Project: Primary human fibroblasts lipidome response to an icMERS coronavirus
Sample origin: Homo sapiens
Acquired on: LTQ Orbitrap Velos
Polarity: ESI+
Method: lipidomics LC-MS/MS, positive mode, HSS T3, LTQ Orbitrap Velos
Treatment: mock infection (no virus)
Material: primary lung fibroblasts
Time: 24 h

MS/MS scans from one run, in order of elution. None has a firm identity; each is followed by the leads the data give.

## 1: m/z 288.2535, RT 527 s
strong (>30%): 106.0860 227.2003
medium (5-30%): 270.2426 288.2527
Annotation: Tentatively Lauryl diethanolamide, CCCCCCCCCCCC(=O)N(CCO)CCO or a related isomer (C16H33NO3, [M+H]+). Class: Fatty Acyls. Estimated probability 0.67.
Ranked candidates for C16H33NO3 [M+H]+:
67% Lauryl diethanolamide, CCCCCCCCCCCC(=O)N(CCO)CCO
33% not listed
Peak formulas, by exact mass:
m/z 106.0860 C4H12NO2+
m/z 227.2003 C14H27O2+
m/z 270.2426 C16H32NO2+
m/z 288.2527 precursor

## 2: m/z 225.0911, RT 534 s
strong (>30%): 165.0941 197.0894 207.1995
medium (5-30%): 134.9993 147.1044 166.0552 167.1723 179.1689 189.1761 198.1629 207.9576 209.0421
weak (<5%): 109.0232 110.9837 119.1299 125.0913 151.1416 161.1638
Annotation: Ion formula C15H13O2+; adduct and structure open. A better scan would help confirm this. Some main peaks are unassigned, so the spectrum may be mixed.

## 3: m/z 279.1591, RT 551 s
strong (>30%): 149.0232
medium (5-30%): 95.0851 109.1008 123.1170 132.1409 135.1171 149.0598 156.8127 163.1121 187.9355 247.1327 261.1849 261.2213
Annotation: C16H23O4+; most likely C16H22O4 as [M+H]+. No structure assigned. Class: Benzene and substituted derivatives. Estimated probability 0.86.
Ranked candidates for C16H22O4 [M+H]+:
14% Dibutyl phthalate, CCCCOC(=O)c1ccccc1C(=O)OCCCC
4% Diisobutyl phthalate, CC(C)COC(=O)c1ccccc1C(=O)OCC(C)C
3% Octyl hydrogen phthalate, CCCCCCCCOC(=O)c1ccccc1C(=O)O
79% not listed
Peak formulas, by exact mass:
m/z 95.0851 C7H11+
m/z 109.1008 C8H13+
m/z 123.1170 C9H15+
m/z 135.1171 C10H15+
m/z 149.0232 C8H5O3+
m/z 149.0598 C9H9O2+
m/z 163.1121 C11H15O+
m/z 247.1327 C15H19O3+

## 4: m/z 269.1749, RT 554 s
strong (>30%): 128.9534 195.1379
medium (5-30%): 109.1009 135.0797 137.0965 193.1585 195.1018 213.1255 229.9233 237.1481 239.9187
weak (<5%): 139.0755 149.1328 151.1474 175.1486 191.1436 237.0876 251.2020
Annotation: Tentative composition C15H25O4+. This spectrum alone may not be enough to confirm it. Estimated probability 0.58.
Peak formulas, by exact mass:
m/z 109.1009 C8H13+
m/z 135.0797 C9H11O+
m/z 137.0965 C9H13O+
m/z 191.1436 C13H19O+
m/z 193.1585 C13H21O+
m/z 195.1018 C11H15O3+
m/z 195.1379 C12H19O2+
m/z 237.1481 C14H21O3+

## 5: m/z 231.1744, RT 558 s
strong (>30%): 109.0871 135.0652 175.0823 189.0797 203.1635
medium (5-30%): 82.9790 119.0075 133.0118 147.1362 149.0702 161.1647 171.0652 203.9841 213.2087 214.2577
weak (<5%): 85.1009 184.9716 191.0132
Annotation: Ion formula C16H23O+; adduct and structure open. A better scan would help confirm this. Some main peaks are unassigned, so the spectrum may be mixed.

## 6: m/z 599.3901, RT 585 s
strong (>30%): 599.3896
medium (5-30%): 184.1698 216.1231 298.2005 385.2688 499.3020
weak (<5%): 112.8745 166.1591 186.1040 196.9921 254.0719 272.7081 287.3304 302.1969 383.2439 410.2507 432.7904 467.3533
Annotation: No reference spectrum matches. Candidate ion formulas, none certain: C31H55N2O9+ (score 0.16, explains 81%). By mass alone: 166.1591 C11H20N+.

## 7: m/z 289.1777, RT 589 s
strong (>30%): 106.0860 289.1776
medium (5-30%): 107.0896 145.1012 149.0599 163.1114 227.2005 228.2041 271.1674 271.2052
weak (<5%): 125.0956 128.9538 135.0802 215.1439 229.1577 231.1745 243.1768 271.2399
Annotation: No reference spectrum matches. Formula: undetermined. Losses from the precursor: H2O to 271.1674. By mass alone: 135.0802 C9H11O+.

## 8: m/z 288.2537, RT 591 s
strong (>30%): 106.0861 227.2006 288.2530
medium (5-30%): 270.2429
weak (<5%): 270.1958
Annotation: Tentatively Lauryl diethanolamide, CCCCCCCCCCCC(=O)N(CCO)CCO or a related isomer (C16H33NO3, [M+H]+). Class: Fatty Acyls. Estimated probability 0.67.
Ranked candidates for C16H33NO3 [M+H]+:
67% Lauryl diethanolamide, CCCCCCCCCCCC(=O)N(CCO)CCO
33% not listed
Peak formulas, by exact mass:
m/z 106.0861 C4H12NO2+
m/z 227.2006 C14H27O2+
m/z 270.2429 C16H32NO2+
m/z 288.2530 precursor

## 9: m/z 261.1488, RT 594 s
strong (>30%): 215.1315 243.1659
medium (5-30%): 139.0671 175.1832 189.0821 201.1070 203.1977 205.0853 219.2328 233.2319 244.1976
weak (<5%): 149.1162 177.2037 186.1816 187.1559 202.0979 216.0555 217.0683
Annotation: Ion formula C16H21O3+; adduct and structure open. A better scan would help confirm this. Some main peaks are unassigned, so the spectrum may be mixed.

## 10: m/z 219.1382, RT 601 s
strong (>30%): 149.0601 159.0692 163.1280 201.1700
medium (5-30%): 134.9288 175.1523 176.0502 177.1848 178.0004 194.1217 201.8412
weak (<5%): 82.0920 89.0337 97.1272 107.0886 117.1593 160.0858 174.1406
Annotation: Ion formula C14H19O2+; adduct and structure open. A better scan would help confirm this. Some main peaks are unassigned, so the spectrum may be mixed.

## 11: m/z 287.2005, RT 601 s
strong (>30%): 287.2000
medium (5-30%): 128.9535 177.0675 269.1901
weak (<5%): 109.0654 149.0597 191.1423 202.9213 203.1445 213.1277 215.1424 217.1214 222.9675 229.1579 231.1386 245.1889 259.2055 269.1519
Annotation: Tentative composition C19H27O2+. Estimated probability 0.90.
Ranked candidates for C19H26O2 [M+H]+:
5% Methyldienolone, CC1(O)CCC2C3CCC4=CC(=O)CCC4=C3CCC21C
4% Ethyldienolone, CCC1(O)CCC2C3CCC4=CC(=O)CCC4=C3CCC21
3% androst-5-ene-3,17-dione, CC12CCC3C(CC=C4CC(=O)CCC43C)C1CCC2=O
88% not listed
Peak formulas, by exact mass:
m/z 109.0654 C7H9O+
m/z 149.0597 C9H9O2+
m/z 191.1423 C13H19O+
m/z 213.1277 C15H17O+
m/z 215.1424 C15H19O+
m/z 217.1214 C14H17O2+
m/z 229.1579 C16H21O+
m/z 231.1386 C15H19O2+
m/z 245.1889 C17H25O+
m/z 259.2055 C18H27O+
m/z 269.1901 C19H25O+
m/z 287.2000 precursor

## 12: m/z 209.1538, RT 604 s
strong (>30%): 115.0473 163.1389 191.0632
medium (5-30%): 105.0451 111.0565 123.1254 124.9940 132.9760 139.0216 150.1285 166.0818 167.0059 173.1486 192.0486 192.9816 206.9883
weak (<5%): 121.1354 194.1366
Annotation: Ion formula C13H21O2+; adduct and structure open. A better scan would help confirm this. Some main peaks are unassigned, so the spectrum may be mixed.

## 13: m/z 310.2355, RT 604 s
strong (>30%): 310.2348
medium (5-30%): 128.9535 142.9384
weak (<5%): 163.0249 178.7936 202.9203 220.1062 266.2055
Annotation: Ion formula C16H33NNaO3+; adduct and structure open. This ion alone may not settle the call.

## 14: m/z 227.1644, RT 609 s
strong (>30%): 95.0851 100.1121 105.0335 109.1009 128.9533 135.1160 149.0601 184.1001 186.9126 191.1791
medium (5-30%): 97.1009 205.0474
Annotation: Ion formula C13H23O3+; adduct and structure open. A better scan would help confirm this.

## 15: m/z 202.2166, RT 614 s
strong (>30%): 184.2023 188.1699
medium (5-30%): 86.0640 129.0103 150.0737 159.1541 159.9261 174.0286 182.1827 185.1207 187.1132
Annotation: Tentative composition C12H28NO+. Some main peaks are unassigned, so the spectrum may be mixed.

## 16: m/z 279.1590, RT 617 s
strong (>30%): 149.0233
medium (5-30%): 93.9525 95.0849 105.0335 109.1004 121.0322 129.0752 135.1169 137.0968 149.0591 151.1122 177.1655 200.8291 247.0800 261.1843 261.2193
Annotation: C16H23O4+; most likely C16H22O4 as [M+H]+. No structure assigned. Class: Benzene and substituted derivatives. Estimated probability 0.89.
Ranked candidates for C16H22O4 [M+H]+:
19% Dibutyl phthalate, CCCCOC(=O)c1ccccc1C(=O)OCCCC
5% 2-O-butan-2-yl 1-O-butyl benzene-1,2-dicarboxylate, CCCCOC(=O)c1ccccc1C(=O)OC(C)CC
4% Octyl hydrogen phthalate, CCCCCCCCOC(=O)c1ccccc1C(=O)O
3% Butyl isobutyl phthalate, CCCCOC(=O)c1ccccc1C(=O)OCC(C)C
69% not listed
Peak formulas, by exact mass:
m/z 95.0849 C7H11+
m/z 105.0335 C7H5O+
m/z 109.1004 C8H13+
m/z 135.1169 C10H15+
m/z 137.0968 C9H13O+
m/z 149.0233 C8H5O3+
m/z 149.0591 C9H9O2+
m/z 151.1122 C10H15O+

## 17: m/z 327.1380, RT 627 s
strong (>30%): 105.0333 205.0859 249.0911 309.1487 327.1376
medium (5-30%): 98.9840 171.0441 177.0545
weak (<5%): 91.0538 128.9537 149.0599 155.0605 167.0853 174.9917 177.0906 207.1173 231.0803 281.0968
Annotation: C23H19O2+; most likely C23H18O2 as [M+H]+. No structure assigned. A better scan would help confirm this. Estimated probability 0.83.
Ranked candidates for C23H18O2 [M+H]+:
8% (2,5-diphenyl-2,3-dihydrofuran-4-yl)-phenylmethanone, O=C(C1=C(c2ccccc2)OC(c2ccccc2)C1)c1ccccc1
7% (2-benzoyl-3-phenylcyclopropyl)-phenylmethanone, O=C(c1ccccc1)C1C(C(=O)c2ccccc2)C1c1ccccc1
4% (1-benzoyl-2-phenylcyclopropyl)-phenylmethanone, O=C(c1ccccc1)C1(C(=O)c2ccccc2)CC1c1ccccc1
81% not listed
Peak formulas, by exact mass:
m/z 91.0538 C7H7+
m/z 105.0333 C7H5O+
m/z 171.0441 C11H7O2+
m/z 231.0803 C17H11O+
m/z 249.0911 C17H13O2+
m/z 327.1376 precursor

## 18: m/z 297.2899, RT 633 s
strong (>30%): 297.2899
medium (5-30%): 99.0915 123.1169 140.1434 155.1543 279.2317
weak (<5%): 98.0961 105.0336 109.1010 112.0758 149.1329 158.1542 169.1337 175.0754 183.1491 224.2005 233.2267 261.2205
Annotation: C18H37N2O+; most likely C18H36N2O as [M+H]+. No structure assigned. Estimated probability 0.86.
Ranked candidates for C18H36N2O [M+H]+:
16% N-(2,2,6,6-tetramethylpiperidin-4-yl)nonanamide, CCCCCCCCC(=O)NC1CC(C)(C)NC(C)(C)C1
14% CC1(C)CC(OC2CC(C)(C)NC(C)(C)C2)CC(C)(C)N1
10% CC1(C)CCCC(C)(C)N1N1C(C)(C)CC(O)CC1(C)C
60% not listed
Peak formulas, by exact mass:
m/z 98.0961 C6H12N+
m/z 99.0915 C5H11N2+
m/z 109.1010 C8H13+
m/z 123.1169 C9H15+
m/z 140.1434 C9H18N+
m/z 155.1543 C9H19N2+
m/z 169.1337 C9H17N2O+
m/z 224.2005 C14H26NO+
m/z 233.2267 C17H29+
m/z 297.2899 precursor

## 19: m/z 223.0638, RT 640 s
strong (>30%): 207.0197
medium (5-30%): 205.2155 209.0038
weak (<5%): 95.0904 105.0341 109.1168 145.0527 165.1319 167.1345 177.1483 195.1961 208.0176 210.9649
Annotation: Likely siloxane background ion. A better scan would help confirm this. Estimated probability 0.93.

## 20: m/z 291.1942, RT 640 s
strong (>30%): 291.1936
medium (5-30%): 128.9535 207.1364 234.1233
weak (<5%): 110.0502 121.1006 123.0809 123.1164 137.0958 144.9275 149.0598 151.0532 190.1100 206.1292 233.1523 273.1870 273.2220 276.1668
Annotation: Tentative composition C18H27O3+. A better scan would help confirm this.

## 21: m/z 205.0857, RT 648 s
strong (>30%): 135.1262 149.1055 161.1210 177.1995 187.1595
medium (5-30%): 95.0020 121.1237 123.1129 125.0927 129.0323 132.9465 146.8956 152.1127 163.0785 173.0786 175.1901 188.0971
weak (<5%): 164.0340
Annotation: Tentative composition C12H13O3+. A better scan would help confirm this. Some main peaks are unassigned, so the spectrum may be mixed.

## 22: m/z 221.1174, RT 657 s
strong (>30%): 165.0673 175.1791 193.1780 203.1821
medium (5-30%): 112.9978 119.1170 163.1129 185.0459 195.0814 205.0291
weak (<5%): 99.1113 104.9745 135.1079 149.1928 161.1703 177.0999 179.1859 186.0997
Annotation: Ion formula C13H17O3+; adduct and structure open. A better scan would help confirm this. Some main peaks are unassigned, so the spectrum may be mixed.

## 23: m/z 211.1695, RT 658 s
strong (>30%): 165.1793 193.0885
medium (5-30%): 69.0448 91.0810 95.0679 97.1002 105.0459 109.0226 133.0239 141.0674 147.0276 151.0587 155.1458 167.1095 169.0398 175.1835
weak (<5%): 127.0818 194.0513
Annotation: Ion formula C13H23O2+; adduct and structure open. A better scan would help confirm this. Some main peaks are unassigned, so the spectrum may be mixed.

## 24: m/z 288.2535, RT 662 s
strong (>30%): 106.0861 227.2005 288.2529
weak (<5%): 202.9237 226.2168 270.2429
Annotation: Tentatively Lauryl diethanolamide, CCCCCCCCCCCC(=O)N(CCO)CCO or a related isomer (C16H33NO3, [M+H]+). Estimated probability 0.67.
Ranked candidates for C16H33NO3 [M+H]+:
67% Lauryl diethanolamide, CCCCCCCCCCCC(=O)N(CCO)CCO
33% not listed
Peak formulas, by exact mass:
m/z 106.0861 C4H12NO2+
m/z 227.2005 C14H27O2+
m/z 270.2429 C16H32NO2+
m/z 288.2529 precursor

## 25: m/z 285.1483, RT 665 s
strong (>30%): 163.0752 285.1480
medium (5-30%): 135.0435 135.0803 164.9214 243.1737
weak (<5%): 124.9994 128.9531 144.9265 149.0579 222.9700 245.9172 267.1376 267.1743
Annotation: C18H21O3+; most likely C18H20O3 as [M+H]+. No structure assigned. Estimated probability 0.89.
Peak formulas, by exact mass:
m/z 135.0435 C8H7O2+
m/z 135.0803 C9H11O+
m/z 163.0752 C10H11O2+
m/z 285.1480 precursor
